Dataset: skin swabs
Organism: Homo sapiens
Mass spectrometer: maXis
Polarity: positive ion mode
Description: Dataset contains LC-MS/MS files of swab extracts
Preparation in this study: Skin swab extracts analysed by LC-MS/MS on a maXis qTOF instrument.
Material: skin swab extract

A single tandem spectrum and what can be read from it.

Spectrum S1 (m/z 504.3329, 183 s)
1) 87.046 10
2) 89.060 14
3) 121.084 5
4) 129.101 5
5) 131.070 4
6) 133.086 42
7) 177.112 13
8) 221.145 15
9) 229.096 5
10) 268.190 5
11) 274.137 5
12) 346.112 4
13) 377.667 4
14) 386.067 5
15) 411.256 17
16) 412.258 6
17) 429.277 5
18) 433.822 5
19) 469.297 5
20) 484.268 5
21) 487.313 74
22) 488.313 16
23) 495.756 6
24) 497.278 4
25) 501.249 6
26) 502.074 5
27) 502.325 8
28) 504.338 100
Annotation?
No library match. Tentative formulas, best first: C26H50NO6S+ 0.11. Fragments with one fitting formula: 121.084 C5H13O3+, 89.060 C4H9O2+. Often a marker: 89.060 (polyethylene glycol unit); isomers are possible.
